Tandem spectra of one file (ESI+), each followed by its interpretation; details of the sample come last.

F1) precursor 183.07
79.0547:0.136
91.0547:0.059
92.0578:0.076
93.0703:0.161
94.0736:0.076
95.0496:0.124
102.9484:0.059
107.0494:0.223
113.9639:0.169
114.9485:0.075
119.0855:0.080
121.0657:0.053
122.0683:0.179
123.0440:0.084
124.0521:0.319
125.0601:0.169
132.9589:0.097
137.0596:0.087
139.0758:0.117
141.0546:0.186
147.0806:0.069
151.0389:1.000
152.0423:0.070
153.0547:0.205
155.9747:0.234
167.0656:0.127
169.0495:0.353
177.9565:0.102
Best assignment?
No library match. No confident formula. Low-mass fragments fit 119.0855 C9H11+, 107.0494 C7H7O+, 93.0703 C7H9+, 91.0547 C7H7+, 79.0547 C6H7+. Observed at 1.6 min.

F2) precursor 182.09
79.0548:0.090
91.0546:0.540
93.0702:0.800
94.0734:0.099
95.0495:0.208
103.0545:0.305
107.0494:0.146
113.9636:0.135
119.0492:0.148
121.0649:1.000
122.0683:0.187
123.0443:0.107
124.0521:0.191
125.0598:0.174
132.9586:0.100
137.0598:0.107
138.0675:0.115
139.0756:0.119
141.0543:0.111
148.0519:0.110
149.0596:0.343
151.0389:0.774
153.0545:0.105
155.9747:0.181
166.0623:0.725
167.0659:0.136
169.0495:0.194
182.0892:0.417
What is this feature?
Tentative composition C10H13O3+. The selected precursor is its M+1 isotope peak. Confidence 0.73. Observed at 1.6 min.

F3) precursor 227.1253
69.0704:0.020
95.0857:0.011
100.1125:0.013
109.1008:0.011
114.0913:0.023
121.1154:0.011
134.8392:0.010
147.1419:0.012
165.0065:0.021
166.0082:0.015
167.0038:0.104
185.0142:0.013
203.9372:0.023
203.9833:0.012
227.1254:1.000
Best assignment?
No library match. No confident formula. Low-mass fragments fit 69.0704 C5H9+. Observed at 1.5 min.

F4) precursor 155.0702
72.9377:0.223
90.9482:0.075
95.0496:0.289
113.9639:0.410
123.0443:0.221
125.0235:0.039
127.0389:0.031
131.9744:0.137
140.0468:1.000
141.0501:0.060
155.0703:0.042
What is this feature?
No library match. No confident formula. Low-mass fragments fit 95.0496 C6H7O+. Observed at 1.6 min.

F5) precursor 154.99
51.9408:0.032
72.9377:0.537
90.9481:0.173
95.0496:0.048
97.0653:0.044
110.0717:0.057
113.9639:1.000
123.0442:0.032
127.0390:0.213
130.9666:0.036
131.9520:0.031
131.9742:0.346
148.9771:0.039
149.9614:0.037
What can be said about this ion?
Likely inorganic or metal-containing ion. Confidence 0.80. Observed at 1.5 min.

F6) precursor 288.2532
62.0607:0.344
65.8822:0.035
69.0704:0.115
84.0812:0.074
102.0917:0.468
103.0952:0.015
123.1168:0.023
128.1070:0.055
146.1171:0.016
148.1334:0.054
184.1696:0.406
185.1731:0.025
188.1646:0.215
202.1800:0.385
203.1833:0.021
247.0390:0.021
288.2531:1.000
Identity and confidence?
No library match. No confident formula. Low-mass fragments fit 148.1334 C7H18NO2+, 102.0917 C5H12NO+, 84.0812 C5H10N+, 69.0704 C5H9+, 62.0607 C2H8NO+. Observed at 1.5 min.

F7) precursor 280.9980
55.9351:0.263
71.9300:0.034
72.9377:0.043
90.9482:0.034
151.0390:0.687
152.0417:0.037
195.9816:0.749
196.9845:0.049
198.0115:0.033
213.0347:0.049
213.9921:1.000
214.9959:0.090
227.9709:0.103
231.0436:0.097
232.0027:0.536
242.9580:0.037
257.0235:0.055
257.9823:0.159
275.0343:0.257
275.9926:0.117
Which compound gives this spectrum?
Likely iron adduct ion: FeC11H10N2O2Na+. Confidence 0.76. Observed at 1.5 min.

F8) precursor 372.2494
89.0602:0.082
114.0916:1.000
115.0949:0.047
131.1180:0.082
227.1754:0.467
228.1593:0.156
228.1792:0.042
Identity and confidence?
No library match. No confident formula. Low-mass fragments fit 89.0602 C4H9O2+. Observed at 1.6 min.

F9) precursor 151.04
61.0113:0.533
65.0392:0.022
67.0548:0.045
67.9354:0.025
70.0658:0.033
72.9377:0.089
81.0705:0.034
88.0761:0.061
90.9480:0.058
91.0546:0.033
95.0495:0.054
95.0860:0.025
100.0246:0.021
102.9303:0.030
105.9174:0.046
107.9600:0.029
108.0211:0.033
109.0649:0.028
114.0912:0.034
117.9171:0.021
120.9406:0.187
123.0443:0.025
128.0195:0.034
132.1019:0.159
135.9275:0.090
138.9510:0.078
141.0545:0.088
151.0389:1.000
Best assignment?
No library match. No confident formula. Low-mass fragments fit 95.0495 C6H7O+, 91.0546 C7H7+, 88.0761 C4H10NO+. Observed at 1.5 min.

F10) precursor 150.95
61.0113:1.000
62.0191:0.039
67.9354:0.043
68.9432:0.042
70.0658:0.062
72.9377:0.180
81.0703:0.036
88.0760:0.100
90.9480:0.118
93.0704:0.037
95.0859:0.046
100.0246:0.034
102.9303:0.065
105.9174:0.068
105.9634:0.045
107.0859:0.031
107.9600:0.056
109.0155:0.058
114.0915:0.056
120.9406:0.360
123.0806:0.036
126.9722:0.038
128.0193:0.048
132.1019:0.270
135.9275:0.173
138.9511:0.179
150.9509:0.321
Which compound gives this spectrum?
Likely inorganic or metal-containing ion. Confidence 0.80. Observed at 1.5 min.

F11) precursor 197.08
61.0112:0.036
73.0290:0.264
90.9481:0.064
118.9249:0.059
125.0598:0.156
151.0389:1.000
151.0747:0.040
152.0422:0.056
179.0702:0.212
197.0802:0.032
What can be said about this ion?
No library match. No confident formula. Low-mass fragments fit 73.0290 C3H5O2+. Observed at 1.5 min.

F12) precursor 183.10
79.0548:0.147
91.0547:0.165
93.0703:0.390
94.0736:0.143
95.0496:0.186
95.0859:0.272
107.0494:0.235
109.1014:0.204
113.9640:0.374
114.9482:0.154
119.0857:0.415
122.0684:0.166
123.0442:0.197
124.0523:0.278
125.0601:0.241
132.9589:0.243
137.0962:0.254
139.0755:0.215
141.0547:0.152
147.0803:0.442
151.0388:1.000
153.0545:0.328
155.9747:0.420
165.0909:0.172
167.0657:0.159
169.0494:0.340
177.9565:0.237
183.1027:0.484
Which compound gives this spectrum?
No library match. No confident formula. Low-mass fragments fit 125.0601 C7H9O2+, 119.0857 C9H11+, 109.1014 C8H13+, 107.0494 C7H7O+, 95.0859 C7H11+, 95.0496 C6H7O+, 93.0703 C7H9+. Observed at 1.6 min.

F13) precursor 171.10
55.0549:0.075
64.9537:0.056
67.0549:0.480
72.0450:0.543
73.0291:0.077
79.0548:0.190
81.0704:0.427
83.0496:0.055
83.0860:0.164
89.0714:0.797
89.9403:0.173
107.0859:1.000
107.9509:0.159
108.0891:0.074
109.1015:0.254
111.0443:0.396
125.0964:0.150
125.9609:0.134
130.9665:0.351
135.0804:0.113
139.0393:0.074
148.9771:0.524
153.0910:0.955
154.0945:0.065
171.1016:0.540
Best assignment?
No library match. No confident formula. Low-mass fragments fit 125.0964 C8H13O+, 111.0443 C6H7O2+, 109.1015 C8H13+, 107.0859 C8H11+, 83.0496 C5H7O+. Observed at 1.6 min.

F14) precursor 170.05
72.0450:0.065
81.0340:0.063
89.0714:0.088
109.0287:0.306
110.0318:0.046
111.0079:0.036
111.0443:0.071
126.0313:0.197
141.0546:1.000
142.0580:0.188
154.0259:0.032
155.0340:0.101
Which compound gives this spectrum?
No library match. No confident formula. Observed at 1.6 min.

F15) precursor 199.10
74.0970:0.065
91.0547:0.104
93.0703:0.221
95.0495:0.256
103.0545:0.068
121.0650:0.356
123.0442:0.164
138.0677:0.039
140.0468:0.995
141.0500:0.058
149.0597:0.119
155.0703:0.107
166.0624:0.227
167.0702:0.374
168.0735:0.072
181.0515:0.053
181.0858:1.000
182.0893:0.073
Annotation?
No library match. No confident formula. Low-mass fragments fit 93.0703 C7H9+, 91.0547 C7H7+. Observed at 1.6 min.

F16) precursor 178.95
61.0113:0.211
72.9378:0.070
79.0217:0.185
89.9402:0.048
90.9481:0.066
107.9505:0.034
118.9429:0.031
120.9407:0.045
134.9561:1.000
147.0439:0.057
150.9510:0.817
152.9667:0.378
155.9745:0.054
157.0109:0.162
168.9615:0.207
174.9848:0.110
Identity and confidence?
Likely inorganic or metal-containing ion. Confidence 0.80. Observed at 1.4 min.

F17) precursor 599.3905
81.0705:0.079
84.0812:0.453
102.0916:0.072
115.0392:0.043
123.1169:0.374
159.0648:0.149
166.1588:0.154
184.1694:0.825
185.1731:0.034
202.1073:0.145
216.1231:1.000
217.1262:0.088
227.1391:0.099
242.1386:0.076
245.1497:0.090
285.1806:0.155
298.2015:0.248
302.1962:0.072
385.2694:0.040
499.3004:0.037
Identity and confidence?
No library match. No confident formula. Low-mass fragments fit 166.1588 C11H20N+, 84.0812 C5H10N+, 81.0705 C6H9+. Observed at 1.6 min.

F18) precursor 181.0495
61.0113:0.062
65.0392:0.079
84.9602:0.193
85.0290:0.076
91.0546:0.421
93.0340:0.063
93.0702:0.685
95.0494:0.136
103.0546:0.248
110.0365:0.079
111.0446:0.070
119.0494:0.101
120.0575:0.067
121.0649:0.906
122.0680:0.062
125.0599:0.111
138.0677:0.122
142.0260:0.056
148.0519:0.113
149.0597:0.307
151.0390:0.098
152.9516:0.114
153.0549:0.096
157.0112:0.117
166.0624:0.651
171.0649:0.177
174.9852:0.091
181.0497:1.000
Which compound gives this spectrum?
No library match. No confident formula. Low-mass fragments fit 111.0446 C6H7O2+, 103.0546 C8H7+, 95.0494 C6H7O+, 93.0702 C7H9+, 93.0340 C6H5O+, 91.0546 C7H7+, 85.0290 C4H5O2+, 65.0392 C5H5+. Observed at 1.6 min.

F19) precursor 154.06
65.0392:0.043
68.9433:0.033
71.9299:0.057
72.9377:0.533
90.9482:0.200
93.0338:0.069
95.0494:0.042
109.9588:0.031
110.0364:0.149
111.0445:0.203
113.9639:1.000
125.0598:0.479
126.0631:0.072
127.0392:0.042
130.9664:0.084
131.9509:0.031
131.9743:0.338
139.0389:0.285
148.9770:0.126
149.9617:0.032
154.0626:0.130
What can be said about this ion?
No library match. No confident formula. Low-mass fragments fit 111.0445 C6H7O2+. Observed at 1.5 min.

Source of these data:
Sample origin: Euphorbiaceae
MS platform: Q-Exactive Plus
Preparation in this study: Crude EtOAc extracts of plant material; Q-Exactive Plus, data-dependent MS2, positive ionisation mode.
Setting: New Caledonia
Material: plant crude extract
Extract: ethyl acetate
Method: Q-Exactive Plus, ddMS2, positive mode
Data set: New Caledonian Euphorbiaceae part1
